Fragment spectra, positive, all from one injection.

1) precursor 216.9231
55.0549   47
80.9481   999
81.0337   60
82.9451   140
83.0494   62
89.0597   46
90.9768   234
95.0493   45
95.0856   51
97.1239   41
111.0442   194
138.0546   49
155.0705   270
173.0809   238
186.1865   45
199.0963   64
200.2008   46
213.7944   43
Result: Reads as salt cluster ion (C2H2O4ClNa4+). (p = 0.97). Retention time: 250 s.

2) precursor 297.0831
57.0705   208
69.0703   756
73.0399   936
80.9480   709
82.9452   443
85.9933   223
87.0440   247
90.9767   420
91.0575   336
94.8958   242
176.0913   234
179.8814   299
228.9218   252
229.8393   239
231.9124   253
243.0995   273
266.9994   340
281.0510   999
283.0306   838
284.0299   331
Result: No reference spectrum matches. Formula: undetermined. Fragments with one fitting formula: 87.0440 C4H7O2+, 73.0399 C2H5N2O+, 69.0703 C5H9+, 57.0705 C4H9+. Retention time: 293 s.

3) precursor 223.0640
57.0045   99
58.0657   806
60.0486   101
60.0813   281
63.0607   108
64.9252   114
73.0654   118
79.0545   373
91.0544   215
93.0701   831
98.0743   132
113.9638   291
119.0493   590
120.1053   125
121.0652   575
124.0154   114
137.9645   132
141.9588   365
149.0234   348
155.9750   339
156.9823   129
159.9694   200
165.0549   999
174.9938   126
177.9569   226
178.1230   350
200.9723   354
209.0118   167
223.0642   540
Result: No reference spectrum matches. Formula: undetermined. Fragments with one fitting formula: 121.0652 C8H9O+, 93.0701 C7H9+, 91.0544 C7H7+, 79.0545 C6H7+, 73.0654 C4H9O+, 58.0657 C3H8N+. Often a marker: 91.0544 (benzyl or tropylium); isomers are possible. Retention time: 293 s.

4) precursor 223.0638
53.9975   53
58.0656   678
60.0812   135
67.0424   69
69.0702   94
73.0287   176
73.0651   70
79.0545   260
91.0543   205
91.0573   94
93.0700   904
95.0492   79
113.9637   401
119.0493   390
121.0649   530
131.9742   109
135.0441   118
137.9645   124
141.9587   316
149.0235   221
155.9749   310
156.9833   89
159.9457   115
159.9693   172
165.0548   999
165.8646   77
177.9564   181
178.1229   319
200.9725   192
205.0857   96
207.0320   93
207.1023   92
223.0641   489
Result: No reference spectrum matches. Formula: undetermined. Fragments with one fitting formula: 121.0649 C8H9O+, 95.0492 C6H7O+, 93.0700 C7H9+, 91.0543 C7H7+, 79.0545 C6H7+, 73.0651 C4H9O+, 73.0287 C3H5O2+, 69.0702 C5H9+, 58.0656 C3H8N+. Often a marker: 91.0543 (benzyl or tropylium); isomers are possible. Retention time: 239 s.

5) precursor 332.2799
57.0704   71 <C4H9+>
59.0497   41 <C3H7O+>
69.0702   94 <C5H9+>
80.9480   46
81.0701   47 <C6H9+>
83.0858   156 <C6H11+>
93.0699   93 <C7H9+>
95.0856   453 <C7H11+>
97.0649   79 <C6H9O+>
107.0704   58 <C4H11O3+>
107.0856   247 <C8H11+>
109.1013   281 <C8H13+>
119.0857   69 <C9H11+>
121.1013   246 <C9H13+>
128.9537   52
135.1169   999 <C10H15+>
136.1202   189
149.1326   101 <C11H17+>
153.1276   245 <C10H17O+>
191.1794   371
192.1824   68
209.1905   69
280.2451   46
Result: Likely formula C18H34O4 ([M+NH4]+, ion C18H38NO4+). (p = 0.88). Retention time: 274 s.
Ranked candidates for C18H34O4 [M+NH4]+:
  CC(C)CC(C)(C#CC(C)(CC(C)C)OCCO)OCCO: 0.29
  not listed: 0.71

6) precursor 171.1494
54.0400   61
67.0546   93 <C5H7+>
71.0495   152 <C4H7O+>
72.0448   280 <C3H6NO+ loss of C6H13N>
78.9473   63
84.9598   130
88.9527   456
89.0711   522 <C3H9N2O+ loss of C6H10>
90.9034   76
93.0700   79 <C7H9+ loss of C2H10N2O>
94.9241   70
100.1121   999 <C6H14N+ loss of C3H5NO>
107.0855   159 <C8H11+ loss of CH8N2O>
109.1014   168 <C8H13+ loss of CH6N2O>
113.0599   77
117.1021   61 <C5H13N2O+ loss of C4H6>
119.9089   60
126.0549   172
130.9666   93
149.9408   120
153.0550   84
154.0861   81
171.1492   439 <precursor>
Result: Likely formula C9H18N2O ([M+H]+, ion C9H19N2O+). (p = 0.82). Retention time: 270 s.

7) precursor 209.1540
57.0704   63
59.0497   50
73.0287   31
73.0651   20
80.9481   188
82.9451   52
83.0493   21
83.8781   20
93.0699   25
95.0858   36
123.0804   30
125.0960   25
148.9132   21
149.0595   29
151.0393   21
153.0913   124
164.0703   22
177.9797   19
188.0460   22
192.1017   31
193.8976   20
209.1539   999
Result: Ion formula probably C13H21O2+. Retention time: 273 s.

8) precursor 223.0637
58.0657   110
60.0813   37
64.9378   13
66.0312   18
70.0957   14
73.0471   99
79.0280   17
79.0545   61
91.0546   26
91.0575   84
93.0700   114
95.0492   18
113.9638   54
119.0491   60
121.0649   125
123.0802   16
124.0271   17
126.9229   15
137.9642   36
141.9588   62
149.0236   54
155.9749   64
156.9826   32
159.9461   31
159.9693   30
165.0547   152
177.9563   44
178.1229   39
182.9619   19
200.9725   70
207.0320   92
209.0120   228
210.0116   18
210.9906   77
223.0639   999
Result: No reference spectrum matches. Formula: undetermined. Fragments with one fitting formula: 121.0649 C8H9O+, 95.0492 C6H7O+, 93.0700 C7H9+, 91.0546 C7H7+, 79.0545 C6H7+, 58.0657 C3H8N+. Retention time: 336 s.

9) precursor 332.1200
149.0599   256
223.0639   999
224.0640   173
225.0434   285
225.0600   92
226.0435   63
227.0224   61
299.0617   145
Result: Reads as siloxane background ion. (p = 0.95). Retention time: 293 s.

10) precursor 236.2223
55.0548   320 <C4H7+>
57.0704   415 <C4H9+ (piece *CCCC)>
59.0497   85 <C3H7O+>
69.9266   51
74.8897   51
83.0856   69 <C6H11+>
89.0598   999
90.0631   120
95.0492   77
101.0597   81 <C5H9O2+>
101.0962   382 <C6H13O+ (piece *CCOCCCC)>
105.0499   66
107.0703   359 <C4H11O3+>
145.1225   327
149.0405   72
163.1333   176 <C8H19O3+ (piece *OCCOCCOCCCC)>
192.1019   118
219.1957   318 <C12H27O3+ loss of NH3>
Result: Likely 1-[2-(2-butoxyethoxy)ethoxy]butane, CCCCOCCOCCOCCCC (C12H26O3, [M+NH4]+). Likely class: Organooxygen compounds. (p = 0.75). Retention time: 289 s.
Ranked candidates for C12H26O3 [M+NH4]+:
  1-[2-(2-butoxyethoxy)ethoxy]butane, CCCCOCCOCCOCCCC: 0.75
  not listed: 0.25

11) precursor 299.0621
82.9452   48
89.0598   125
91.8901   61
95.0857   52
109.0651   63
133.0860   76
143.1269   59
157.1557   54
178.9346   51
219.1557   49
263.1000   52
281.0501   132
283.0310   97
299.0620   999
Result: Ion formula probably C12H16N2O3PS+. A better scan would help confirm this. Retention time: 234 s.

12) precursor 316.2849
53.0442   47
60.9058   44
63.0477   45
64.9525   46
70.0655   203 <C4H8N+>
88.0758   999 <C4H10NO+>
98.0722   59
106.0863   440 <C4H12NO2+>
113.0597   220 <C6H9O2+>
172.1772   51
184.0806   56
192.2186   61
196.1864   59
212.0717   53
249.1788   59
255.2319   377 <C16H31O2+ loss of C2H7NO>
256.2349   62
316.2847   244 <precursor>
Result: [M+H]+ of C18H37NO3; a weak lead is N,N-bis(2-hydroxyethyl)tetradecanamide, CCCCCCCCCCCCCC(=O)N(CCO)CCO or something close to it. Likely class: Fatty Acyls. (p = 0.70). Retention time: 281 s.
Ranked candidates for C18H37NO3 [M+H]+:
  N,N-bis(2-hydroxyethyl)tetradecanamide, CCCCCCCCCCCCCC(=O)N(CCO)CCO: 0.70
  not listed: 0.30

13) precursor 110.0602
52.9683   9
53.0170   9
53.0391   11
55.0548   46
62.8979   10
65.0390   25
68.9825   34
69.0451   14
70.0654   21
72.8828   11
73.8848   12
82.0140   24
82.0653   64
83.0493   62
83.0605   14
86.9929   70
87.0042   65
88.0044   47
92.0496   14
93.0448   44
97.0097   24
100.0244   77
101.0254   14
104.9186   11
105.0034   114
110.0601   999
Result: Ion formula probably C6H8NO+. A better scan would help confirm this. Retention time: 301 s.

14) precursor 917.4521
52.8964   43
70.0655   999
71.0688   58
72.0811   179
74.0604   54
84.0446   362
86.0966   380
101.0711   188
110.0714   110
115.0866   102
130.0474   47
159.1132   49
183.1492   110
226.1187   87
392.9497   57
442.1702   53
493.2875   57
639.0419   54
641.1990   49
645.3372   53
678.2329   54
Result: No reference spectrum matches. Formula: undetermined. Fragments with one fitting formula: 115.0866 C5H11N2O+, 110.0714 C5H8N3+, 101.0711 C4H9N2O+, 86.0966 C5H12N+, 84.0446 C4H6NO+, 74.0604 C3H8NO+, 72.0811 C4H10N+, 70.0655 C4H8N+. Often a marker: 86.0966 (leucine or isoleucine immonium), 84.0446 (glutamate or glutamine fragment), 70.0655 (proline immonium); isomers are possible. Retention time: 261 s.

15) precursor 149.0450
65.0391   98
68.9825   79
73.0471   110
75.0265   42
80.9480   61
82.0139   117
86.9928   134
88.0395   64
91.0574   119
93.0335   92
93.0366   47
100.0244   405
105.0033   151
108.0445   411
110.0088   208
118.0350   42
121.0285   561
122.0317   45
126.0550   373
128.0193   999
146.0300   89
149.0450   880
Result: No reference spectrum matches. Formula: undetermined. Fragments with one fitting formula: 126.0550 C6H8NO2+, 88.0395 C3H6NO2+. Retention time: 337 s.

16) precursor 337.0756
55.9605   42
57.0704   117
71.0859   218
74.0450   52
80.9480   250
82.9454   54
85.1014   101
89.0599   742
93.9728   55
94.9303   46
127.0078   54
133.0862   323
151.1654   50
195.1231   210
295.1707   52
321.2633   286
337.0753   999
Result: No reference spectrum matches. Formula: undetermined. Fragments with one fitting formula: 133.0862 C6H13O3+, 89.0599 C4H9O2+, 85.1014 C6H13+, 71.0859 C5H11+, 57.0704 C4H9+. Often a marker: 133.0862 (polyethylene glycol unit), 89.0599 (polyethylene glycol unit); isomers are possible. Retention time: 293 s.

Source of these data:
Mass spectrometer: Q Exactive
Sample metadata: method: solvent blank; run type: blank
Tags: Human milk, Breastmilk
